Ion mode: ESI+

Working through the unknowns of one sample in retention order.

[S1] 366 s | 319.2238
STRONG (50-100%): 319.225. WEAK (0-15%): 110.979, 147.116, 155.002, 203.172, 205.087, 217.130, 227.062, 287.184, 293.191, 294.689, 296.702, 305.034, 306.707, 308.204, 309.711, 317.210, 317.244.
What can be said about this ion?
Ion formula C18H32NaO3+; adduct and structure open. This ion alone may not settle the call.

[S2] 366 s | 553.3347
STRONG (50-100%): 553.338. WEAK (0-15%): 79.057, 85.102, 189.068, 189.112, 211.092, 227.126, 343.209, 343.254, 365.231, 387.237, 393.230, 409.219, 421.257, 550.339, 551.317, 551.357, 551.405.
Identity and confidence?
Best ion formula, uncertain: C30H49O9+. A better scan would help confirm this.

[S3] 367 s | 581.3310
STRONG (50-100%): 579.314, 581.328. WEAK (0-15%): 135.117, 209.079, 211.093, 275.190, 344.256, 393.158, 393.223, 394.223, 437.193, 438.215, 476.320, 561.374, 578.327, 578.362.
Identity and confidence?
Best ion formula, uncertain: C29H50NaO10+. This ion alone may not settle the call.

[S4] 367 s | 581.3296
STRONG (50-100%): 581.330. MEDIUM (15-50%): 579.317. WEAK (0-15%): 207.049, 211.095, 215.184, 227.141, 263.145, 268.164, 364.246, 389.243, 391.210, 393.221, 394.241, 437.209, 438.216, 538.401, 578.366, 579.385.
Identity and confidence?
Best ion formula, uncertain: C29H50NaO10+. This ion alone may not settle the call.

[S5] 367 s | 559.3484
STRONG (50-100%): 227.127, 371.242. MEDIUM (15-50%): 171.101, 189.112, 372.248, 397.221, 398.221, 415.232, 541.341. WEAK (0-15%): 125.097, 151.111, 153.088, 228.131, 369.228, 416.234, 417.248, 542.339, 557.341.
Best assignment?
Best ion formula, uncertain: C29H51O10+.
Assigned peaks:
- 125.097 = C8H13O+
- 151.111 = C10H15O+
- 171.101 = C9H15O3+
- 189.112 = C9H17O4+
- 227.127 = C12H19O4+
- 369.228 = C20H33O6+
- 371.242 = C20H35O6+
- 397.221 = C21H33O7+
- 415.232 = C21H35O8+
- 417.248 = C21H37O8+

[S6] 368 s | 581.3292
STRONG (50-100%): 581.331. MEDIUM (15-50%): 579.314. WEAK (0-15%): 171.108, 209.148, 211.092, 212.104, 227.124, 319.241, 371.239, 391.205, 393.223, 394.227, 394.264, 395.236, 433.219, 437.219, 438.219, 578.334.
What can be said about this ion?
Best ion formula, uncertain: C29H50NaO10+. This ion alone may not settle the call.

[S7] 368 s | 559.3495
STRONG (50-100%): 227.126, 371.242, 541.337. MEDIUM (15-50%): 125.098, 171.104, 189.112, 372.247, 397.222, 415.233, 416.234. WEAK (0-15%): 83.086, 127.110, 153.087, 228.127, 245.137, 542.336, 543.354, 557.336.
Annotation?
Best ion formula, uncertain: C29H51O10+. Confidence 0.81.
Assigned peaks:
- 83.086 = C6H11+
- 189.112 = C9H17O4+
- 371.242 = C20H35O6+
- 397.222 = C21H33O7+
- 415.233 = C21H35O8+
- 541.337 = C29H49O9+ (loss of H2O)

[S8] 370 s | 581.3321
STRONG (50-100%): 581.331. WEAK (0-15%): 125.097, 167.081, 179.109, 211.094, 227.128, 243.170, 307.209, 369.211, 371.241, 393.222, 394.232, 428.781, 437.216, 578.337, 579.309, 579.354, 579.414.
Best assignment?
Best ion formula, uncertain: C29H50NaO10+. This ion alone may not settle the call.

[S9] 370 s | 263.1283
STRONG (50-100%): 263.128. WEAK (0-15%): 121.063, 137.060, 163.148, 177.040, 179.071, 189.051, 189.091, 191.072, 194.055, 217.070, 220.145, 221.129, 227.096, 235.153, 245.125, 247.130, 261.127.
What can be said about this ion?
Ion formula C15H19O4+; adduct and structure open. A better scan would help confirm this.

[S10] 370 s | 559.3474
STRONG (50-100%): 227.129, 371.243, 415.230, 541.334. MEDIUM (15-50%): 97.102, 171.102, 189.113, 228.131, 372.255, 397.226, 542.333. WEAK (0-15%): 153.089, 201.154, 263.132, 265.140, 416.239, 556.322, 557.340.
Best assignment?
Best ion formula, uncertain: C29H51O10+. A better scan would help confirm this.

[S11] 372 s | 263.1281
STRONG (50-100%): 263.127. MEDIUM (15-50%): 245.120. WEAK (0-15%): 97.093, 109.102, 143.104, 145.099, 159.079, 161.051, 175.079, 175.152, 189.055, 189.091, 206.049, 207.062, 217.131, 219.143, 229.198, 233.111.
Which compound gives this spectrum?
C15H19O4+; most likely C15H18O4 as [M+H]+. No structure assigned.

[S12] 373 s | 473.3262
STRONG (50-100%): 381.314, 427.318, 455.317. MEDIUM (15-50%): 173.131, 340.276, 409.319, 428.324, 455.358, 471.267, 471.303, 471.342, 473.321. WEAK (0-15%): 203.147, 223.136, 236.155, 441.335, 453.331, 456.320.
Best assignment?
Ion formula C29H45O5+; adduct and structure open.

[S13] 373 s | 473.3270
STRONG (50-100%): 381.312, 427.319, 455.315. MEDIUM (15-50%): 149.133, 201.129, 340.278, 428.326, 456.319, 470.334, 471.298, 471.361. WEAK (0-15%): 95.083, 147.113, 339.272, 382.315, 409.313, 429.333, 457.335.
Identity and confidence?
Ion formula C29H45O5+; adduct and structure open.

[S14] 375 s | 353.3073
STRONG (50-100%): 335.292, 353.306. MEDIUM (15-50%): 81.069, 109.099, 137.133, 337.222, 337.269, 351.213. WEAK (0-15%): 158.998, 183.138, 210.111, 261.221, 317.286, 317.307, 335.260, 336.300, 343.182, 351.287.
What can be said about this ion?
Neutral losses: 2 H2O to 317.286. No confident formula. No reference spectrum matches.

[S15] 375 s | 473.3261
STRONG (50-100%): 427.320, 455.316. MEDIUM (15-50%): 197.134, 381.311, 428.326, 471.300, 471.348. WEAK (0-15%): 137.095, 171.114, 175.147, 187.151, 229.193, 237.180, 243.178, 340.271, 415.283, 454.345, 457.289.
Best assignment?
Ion formula C29H45O5+; adduct and structure open.

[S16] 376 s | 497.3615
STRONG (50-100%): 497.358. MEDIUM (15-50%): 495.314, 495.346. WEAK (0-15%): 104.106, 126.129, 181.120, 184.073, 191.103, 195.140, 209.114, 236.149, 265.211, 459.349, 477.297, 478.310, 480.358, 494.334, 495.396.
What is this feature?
Low-mass fragments fit 104.106 C5H14NO+. No confident formula. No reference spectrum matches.

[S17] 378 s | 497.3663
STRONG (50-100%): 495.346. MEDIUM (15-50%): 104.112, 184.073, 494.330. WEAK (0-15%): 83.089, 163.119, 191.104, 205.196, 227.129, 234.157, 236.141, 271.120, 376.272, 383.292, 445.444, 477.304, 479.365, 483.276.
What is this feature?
No confident formula. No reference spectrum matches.

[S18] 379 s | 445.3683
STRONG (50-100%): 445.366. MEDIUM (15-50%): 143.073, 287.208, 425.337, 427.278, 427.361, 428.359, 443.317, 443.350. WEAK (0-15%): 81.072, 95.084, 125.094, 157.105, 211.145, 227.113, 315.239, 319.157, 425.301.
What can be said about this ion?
Best ion formula, uncertain: C29H49O3+.

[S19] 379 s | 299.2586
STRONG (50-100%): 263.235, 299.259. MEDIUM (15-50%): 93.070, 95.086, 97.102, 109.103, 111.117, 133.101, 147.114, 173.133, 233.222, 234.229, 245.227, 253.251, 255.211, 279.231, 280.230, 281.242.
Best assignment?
Ion formula C18H35O3+; adduct and structure open.

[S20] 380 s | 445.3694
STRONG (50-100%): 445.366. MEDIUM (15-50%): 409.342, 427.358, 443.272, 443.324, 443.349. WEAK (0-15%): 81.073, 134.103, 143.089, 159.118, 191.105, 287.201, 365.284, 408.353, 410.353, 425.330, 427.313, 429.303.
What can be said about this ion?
Ion formula C29H49O3+; adduct and structure open. A better scan would help confirm this.

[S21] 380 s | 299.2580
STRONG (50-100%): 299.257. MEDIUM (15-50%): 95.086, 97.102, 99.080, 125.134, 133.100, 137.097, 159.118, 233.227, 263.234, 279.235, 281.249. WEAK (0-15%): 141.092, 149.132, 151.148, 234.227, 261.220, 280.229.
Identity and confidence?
Ion formula C18H35O3+; adduct and structure open.

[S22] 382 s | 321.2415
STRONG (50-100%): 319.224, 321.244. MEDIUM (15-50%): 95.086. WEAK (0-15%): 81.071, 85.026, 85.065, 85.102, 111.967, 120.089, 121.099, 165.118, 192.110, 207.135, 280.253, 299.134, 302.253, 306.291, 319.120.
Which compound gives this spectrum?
Low-mass fragments fit 85.065 C5H9O+. No confident formula. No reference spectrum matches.

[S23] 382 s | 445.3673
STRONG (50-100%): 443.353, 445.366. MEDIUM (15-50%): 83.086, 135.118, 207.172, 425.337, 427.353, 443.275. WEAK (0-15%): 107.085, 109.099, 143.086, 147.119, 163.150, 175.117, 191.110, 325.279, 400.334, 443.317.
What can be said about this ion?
Ion formula C29H49O3+; adduct and structure open.

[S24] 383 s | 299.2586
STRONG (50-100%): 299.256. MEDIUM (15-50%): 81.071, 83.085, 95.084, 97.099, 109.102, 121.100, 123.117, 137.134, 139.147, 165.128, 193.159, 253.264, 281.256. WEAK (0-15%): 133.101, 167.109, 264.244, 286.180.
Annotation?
Ion formula C18H35O3+; adduct and structure open.

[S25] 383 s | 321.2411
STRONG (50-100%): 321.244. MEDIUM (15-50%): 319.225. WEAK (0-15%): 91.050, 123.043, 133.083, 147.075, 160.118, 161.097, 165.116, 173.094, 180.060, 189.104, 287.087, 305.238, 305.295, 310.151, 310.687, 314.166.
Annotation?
No confident formula. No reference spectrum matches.
